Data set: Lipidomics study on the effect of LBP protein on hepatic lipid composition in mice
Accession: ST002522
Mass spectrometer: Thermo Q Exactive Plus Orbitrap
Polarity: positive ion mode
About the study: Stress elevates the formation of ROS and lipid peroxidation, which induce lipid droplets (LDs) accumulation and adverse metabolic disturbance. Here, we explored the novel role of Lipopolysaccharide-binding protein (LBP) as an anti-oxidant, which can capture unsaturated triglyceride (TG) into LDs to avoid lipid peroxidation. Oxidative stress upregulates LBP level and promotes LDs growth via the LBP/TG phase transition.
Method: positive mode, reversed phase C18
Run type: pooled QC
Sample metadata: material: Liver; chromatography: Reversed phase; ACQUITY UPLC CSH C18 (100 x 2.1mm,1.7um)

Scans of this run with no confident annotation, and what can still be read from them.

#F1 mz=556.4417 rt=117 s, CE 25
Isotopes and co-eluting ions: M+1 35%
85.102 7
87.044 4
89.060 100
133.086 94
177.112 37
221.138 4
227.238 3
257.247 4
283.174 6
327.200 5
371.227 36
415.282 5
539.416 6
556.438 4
Tentatively Octaethylene glycol monododecyl ether, CCCCCCCCCCCCOCCOCCOCCOCCOCCOCCOCCOCCO or a related isomer (C28H58O9, [M+NH4]+).
Peak assignments: 85.102: C6H13+ | 87.044: C4H7O2+ | 89.060: C4H9O2+ | 133.086: C6H13O3+ | 177.112: C8H17O4+ | 257.247: C16H33O2+ | 371.227: C16H35O9+ | 539.416: C28H59O9+ | 556.438: precursor
Possible structures for C28H58O9 [M+NH4]+ (probability): 0.62 Octaethylene glycol monododecyl ether, CCCCCCCCCCCCOCCOCCOCCOCCOCCOCCOCCOCCO | 0.38 other

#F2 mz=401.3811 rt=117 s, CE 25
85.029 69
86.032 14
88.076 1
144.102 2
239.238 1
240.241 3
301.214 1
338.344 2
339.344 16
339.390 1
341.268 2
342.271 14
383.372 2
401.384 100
Best ion formula, uncertain: C24H50NO3+. What was isolated is the M+1 isotope of that ion. The spectrum may be mixed.

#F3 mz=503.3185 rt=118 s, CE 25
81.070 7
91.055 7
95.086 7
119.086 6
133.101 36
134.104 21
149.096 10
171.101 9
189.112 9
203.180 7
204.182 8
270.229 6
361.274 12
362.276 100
Best ion formula, uncertain: C29H44NO6+. What was isolated is the M+1 isotope of that ion. The spectrum may be mixed.

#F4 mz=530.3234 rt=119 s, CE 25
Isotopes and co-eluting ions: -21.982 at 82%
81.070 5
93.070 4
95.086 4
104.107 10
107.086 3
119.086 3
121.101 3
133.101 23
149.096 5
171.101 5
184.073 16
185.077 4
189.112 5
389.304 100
The ion is C27H49NO7P+.

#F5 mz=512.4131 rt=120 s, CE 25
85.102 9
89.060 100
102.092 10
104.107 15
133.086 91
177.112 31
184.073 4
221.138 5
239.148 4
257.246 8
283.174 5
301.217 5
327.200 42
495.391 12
Tentatively Dodecylheptaglycol, CCCCCCCCCCCCOCCOCCOCCOCCOCCOCCOCCO or a related isomer (C26H54O8, [M+NH4]+).
Peak assignments: 85.102: C6H13+ | 89.060: C4H9O2+ | 133.086: C6H13O3+ | 177.112: C8H17O4+ | 221.138: C10H21O5+ | 495.391: C26H55O8+
Possible structures for C26H54O8 [M+NH4]+ (probability): 0.69 Dodecylheptaglycol, CCCCCCCCCCCCOCCOCCOCCOCCOCCOCCOCCO | 0.31 other

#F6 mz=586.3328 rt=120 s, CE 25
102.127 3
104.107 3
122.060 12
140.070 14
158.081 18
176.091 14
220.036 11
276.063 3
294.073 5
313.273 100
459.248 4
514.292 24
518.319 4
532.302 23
C26H53NO11P+; most likely C26H52NO11P as [M+H]+. No structure assigned.
Peak assignments: 122.060: C7H8NO+ | 140.070: C7H10NO2+ | 158.081: C7H12NO3+ | 176.091: C7H14NO4+ | 220.036: C11H8O5+•

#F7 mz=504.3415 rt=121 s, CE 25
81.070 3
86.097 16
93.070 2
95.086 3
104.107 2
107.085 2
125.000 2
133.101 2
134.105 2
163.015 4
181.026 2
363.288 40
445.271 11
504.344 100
Best ion formula, uncertain: C26H51NO6P+. A better scan would help confirm this.

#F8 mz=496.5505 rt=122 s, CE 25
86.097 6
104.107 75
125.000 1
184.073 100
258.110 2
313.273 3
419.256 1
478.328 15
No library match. No confident formula. Small ions: 104.107 C5H14NO+, 86.097 C5H12N+. Possible markers: 104.107 (choline). The spectrum may be mixed.

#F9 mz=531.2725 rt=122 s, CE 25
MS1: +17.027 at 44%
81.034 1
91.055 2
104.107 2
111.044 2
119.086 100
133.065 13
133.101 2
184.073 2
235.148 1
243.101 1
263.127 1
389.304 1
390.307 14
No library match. Ranked ion formulas (unconfirmed): C25H43N2O8S+ (92% of fragment height). Assuming C25H43N2O8S+: assigned ions: 133.065 C9H9O+, 119.086 C9H11+.

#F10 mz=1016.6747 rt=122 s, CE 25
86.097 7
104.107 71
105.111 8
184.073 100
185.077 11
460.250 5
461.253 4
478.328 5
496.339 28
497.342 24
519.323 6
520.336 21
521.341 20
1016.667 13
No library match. No confident formula. Small ions: 104.107 C5H14NO+, 86.097 C5H12N+. Possible markers: 104.107 (choline).

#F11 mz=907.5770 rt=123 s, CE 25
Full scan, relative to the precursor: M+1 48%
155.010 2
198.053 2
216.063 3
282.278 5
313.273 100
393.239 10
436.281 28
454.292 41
The ion is C42H89N2O14P2+.

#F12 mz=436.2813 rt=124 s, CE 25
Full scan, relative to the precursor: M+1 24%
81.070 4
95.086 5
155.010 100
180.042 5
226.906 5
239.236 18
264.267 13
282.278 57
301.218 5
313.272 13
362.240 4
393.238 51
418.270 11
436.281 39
The ion is C21H43NO6P+. A better scan would help confirm this.

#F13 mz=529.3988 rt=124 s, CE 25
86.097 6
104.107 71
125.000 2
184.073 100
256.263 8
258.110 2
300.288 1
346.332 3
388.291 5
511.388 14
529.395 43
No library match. No confident formula. Small ions: 104.107 C5H14NO+, 86.097 C5H12N+. Possible markers: 104.107 (choline).

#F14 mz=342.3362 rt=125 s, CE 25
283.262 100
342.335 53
The ion is C21H44NO2+. A better scan would help confirm this.

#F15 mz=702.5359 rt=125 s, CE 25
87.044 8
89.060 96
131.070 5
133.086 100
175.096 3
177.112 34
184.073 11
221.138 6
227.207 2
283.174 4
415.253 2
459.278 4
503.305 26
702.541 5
C35H76NO12+; most likely C35H72O12 as [M+NH4]+. No structure assigned. Likely class: Organooxygen compounds.
Peak assignments: 87.044: C4H7O2+ | 89.060: C4H9O2+ | 131.070: C6H11O3+ | 133.086: C6H13O3+ | 177.112: C8H17O4+ | 184.073: C9H12O4+• | 503.305: C22H47O12+ | 702.541: precursor
Possible structures for C35H72O12 [M+NH4]+ (probability): 0.46 CCCCCCCCCCCCCOCCOCCOCCOCCOCCOCCOCCOCCOCCOCCOCCO | 0.04 CC(C)CCCCCCCCCCOCCOCCOCCOCCOCCOCCOCCOCCOCCOCCOCCO | 0.50 other

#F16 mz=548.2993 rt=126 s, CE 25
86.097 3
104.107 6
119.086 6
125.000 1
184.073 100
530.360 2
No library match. Ranked ion formulas (unconfirmed): C33H42NO6+ (87% of fragment height). Assuming C33H42NO6+: fragment formulas: 119.086 C9H11+, 104.107 C5H14NO+. The spectrum may be mixed.

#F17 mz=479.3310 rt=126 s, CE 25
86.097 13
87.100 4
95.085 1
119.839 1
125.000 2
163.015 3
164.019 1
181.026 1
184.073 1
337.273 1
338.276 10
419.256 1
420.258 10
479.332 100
The ion is C24H49NO6P+. What was isolated is the M+1 isotope of that ion.

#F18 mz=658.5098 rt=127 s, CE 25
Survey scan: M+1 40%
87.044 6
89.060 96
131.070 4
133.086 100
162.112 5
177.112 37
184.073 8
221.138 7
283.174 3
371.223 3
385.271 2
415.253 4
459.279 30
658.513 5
C33H72NO11+; most likely C33H68O11 as [M+NH4]+. No structure assigned.
Peak assignments: 87.044: C4H7O2+ | 89.060: C4H9O2+ | 131.070: C6H11O3+ | 133.086: C6H13O3+ | 162.112: C7H16NO3+ | 177.112: C8H17O4+ | 221.138: C10H21O5+ | 459.279: C20H43O11+ | 658.513: precursor
Possible structures for C33H68O11 [M+NH4]+ (probability): 0.23 C13-Alcohol-10-ethoxylate, CCCCCCCCCCCCCOCCOCCOCCOCCOCCOCCOCCOCCOCCOCCO | 0.20 CCCCCCCCCCCC(C)OCCOCCOCCOCCOCCOCCOCCOCCOCCOCCO | 0.05 CC(C)CCCCCCCCCCOCCOCCOCCOCCOCCOCCOCCOCCOCCOCCO | 0.52 other

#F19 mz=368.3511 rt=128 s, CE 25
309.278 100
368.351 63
The ion is C23H46NO2+. A better scan would help confirm this.

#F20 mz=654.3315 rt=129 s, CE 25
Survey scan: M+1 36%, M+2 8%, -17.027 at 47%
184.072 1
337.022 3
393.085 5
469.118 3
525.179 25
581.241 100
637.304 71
Best ion formula, uncertain: C33H54NO8P2+.

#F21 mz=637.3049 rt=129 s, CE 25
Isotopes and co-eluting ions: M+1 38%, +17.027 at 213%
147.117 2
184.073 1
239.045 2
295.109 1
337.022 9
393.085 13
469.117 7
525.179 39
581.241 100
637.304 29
Best ion formula, uncertain: C33H51O8P2+. This ion alone may not settle the call.

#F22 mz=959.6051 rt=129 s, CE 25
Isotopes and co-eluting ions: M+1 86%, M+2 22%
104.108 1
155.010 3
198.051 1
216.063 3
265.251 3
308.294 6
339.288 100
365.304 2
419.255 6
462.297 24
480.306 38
Best ion formula, uncertain: C46H93N2O14P2+.

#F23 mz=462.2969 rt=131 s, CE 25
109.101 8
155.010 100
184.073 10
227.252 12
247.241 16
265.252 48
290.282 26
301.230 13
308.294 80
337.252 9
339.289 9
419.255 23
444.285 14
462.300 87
Best ion formula, uncertain: C23H45NO6P+. This ion alone may not settle the call.
Peak assignments: 109.101: C8H13+ | 155.010: C3H8O5P+ | 184.073: C5H15NO4P+ | 308.294: C20H38NO+ | 337.252: C17H38O4P+ | 339.289: C21H39O3+ | 462.300: precursor

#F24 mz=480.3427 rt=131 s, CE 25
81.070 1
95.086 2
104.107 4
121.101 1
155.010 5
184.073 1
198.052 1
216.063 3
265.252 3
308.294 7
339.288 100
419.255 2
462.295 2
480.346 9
Best ion formula, uncertain: C24H51NO6P+. The spectrum may be mixed.

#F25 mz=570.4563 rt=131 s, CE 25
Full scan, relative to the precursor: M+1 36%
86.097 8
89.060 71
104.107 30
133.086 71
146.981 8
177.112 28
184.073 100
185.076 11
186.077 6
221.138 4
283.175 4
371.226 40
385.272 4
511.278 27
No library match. No confident formula. Small ions: 104.107 C5H14NO+, 89.060 C4H9O2+, 86.097 C5H12N+. Possible markers: 104.107 (choline), 89.060 (polyethylene glycol unit).

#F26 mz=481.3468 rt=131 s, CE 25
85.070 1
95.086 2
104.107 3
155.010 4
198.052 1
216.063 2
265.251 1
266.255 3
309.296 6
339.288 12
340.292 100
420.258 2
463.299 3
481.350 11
The ion is C24H51NO6P+. What was isolated is the M+1 isotope of that ion. The spectrum may be mixed.

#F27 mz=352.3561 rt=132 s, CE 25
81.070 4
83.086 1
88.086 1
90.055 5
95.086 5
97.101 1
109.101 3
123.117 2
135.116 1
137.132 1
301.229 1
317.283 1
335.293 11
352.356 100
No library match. No confident formula. Small ions: 123.117 C9H15+, 109.101 C8H13+, 97.101 C7H13+, 95.086 C7H11+, 90.055 C3H8NO2+, 83.086 C6H11+, 81.070 C6H9+.

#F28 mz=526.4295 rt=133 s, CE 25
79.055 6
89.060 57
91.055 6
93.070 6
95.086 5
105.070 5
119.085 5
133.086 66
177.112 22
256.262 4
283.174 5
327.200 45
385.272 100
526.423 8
Best ion formula, uncertain: C27H60NO8+. The spectrum may be mixed.

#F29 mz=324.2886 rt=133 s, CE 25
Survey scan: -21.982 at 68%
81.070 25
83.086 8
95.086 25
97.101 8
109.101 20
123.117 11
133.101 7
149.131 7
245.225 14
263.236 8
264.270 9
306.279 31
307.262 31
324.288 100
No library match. No confident formula. Neutral losses: H2O to 306.279, C2H4O2 to 264.270. Small ions: 123.117 C9H15+, 109.101 C8H13+, 97.101 C7H13+, 95.086 C7H11+, 83.086 C6H11+, 81.070 C6H9+.
